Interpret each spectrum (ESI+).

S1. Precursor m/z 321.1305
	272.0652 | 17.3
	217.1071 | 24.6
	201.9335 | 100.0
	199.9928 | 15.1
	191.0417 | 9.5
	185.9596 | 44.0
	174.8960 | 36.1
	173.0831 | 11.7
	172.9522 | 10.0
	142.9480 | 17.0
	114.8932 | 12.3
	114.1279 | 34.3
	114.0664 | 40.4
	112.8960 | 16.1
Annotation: Low-mass fragments fit 114.1279 C7H16N+. Formula: undetermined. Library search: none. RT 0.4 min.

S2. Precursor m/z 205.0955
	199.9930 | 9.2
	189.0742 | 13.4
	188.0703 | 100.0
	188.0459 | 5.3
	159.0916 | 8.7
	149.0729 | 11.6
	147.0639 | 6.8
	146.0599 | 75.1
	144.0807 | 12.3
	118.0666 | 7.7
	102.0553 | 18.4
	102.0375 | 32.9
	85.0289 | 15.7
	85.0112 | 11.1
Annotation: [M+H]+ of C11H12N2O2, probably Tryptophan, NC(Cc1c[nH]c2ccccc12)C(=O)O. Class: Indoles and derivatives. RT 0.6 min.
Candidates for C11H12N2O2 [M+H]+, with the chance of each: Tryptophan, NC(Cc1c[nH]c2ccccc12)C(=O)O, p=0.80 | none of these, p=0.20
Assigned peaks: m/z 188.0703 C11H10NO2+ (NH3 lost) | m/z 159.0916 C10H11N2+ tryptophan immonium | m/z 146.0599 C9H8NO+ (C2H5NO lost) | m/z 144.0807 C10H10N+ (CH3NO2 lost) | m/z 118.0666 C8H8N+ (C3H5NO2 lost) | m/z 102.0553 C4H8NO2+ (C7H5N lost) | m/z 85.0289 C4H5O2+ (C7H8N2 lost)

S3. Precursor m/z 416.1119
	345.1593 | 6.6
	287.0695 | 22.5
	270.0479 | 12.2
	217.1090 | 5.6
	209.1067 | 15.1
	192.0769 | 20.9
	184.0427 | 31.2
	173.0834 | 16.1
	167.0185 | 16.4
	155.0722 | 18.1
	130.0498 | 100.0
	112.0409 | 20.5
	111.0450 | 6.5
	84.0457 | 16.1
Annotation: [M+H]+ of C16H21N3O8S; a weak lead is Glut-bsq conjugate, NC(CCC(=O)NC(CSc1cc(O)ccc1O)C(=O)NCC(=O)O)C(=O)O or something close to it. RT 0.6 min.
Candidates for C16H21N3O8S [M+H]+, with the chance of each: Glut-bsq conjugate, NC(CCC(=O)NC(CSc1cc(O)ccc1O)C(=O)NCC(=O)O)C(=O)O, p=0.69 | none of these, p=0.31
Assigned peaks: m/z 287.0695 C11H15N2O5S+ (C5H7NO3 lost) | m/z 217.1090 C10H17O5+ (C6H5N3O3S lost) | m/z 209.1067 C14H13N2+ | m/z 192.0769 C9H10N3O2+ | m/z 184.0427 C8H10NO2S+ | m/z 167.0185 C4H7O7+ | m/z 130.0498 C5H8NO3+ | m/z 112.0409 C5H6NO2+ | m/z 111.0450 C6H7O2+ | m/z 84.0457 C4H6NO+

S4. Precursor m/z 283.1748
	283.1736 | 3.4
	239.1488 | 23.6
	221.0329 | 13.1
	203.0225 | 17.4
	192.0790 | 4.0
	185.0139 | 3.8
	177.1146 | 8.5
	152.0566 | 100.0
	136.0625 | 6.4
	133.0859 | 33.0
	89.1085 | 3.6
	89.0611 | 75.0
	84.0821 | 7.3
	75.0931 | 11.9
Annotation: Tentative composition C12H27O7+. This scan alone may not settle the call. Much of the strong signal is not assigned to this ion. RT 0.7 min.

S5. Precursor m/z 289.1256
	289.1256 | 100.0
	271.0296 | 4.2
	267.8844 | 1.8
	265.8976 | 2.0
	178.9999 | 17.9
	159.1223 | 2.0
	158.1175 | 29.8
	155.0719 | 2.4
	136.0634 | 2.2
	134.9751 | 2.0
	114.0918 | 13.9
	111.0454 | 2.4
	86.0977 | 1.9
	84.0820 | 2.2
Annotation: Low-mass fragments fit 111.0454 C6H7O2+, 86.0977 C5H12N+, 84.0820 C5H10N+. Formula: undetermined. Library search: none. RT 1.5 min.

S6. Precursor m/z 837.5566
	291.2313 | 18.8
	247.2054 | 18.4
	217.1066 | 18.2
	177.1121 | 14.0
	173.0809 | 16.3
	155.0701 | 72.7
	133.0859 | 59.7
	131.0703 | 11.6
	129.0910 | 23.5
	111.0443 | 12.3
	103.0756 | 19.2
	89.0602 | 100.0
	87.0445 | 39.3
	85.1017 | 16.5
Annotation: Likely formula C43H80O15 ([M+H]+, ion C43H81O15+). RT 6.6 min.
Candidates for C43H80O15 [M+H]+, with the chance of each: CCCCCCCCCc1ccc(OCCOCCOCCOCCOCCOCCOCCOCCOCCOCCOCCOCCOCCOCCO)cc1, p=0.46 | none of these, p=0.54
Assigned peaks: m/z 291.2313 C19H31O2+ | m/z 247.2054 C17H27O+ | m/z 217.1066 C10H17O5+ | m/z 177.1121 C8H17O4+ | m/z 131.0703 C6H11O3+ | m/z 129.0910 C7H13O2+ | m/z 111.0443 C6H7O2+ | m/z 103.0756 C5H11O2+ | m/z 89.0602 C4H9O2+ | m/z 87.0445 C4H7O2+ | m/z 85.1017 C6H13+

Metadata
Sample origin: Homo sapiens
MS platform: Q Exactive
Study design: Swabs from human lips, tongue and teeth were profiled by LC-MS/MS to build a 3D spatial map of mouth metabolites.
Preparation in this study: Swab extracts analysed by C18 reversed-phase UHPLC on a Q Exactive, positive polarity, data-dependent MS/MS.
Method: C18 RP-UHPLC, Q Exactive, positive mode
Material: mouth swab
Title: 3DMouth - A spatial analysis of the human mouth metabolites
Keywords: Human, Swab, Mouth, Teeth
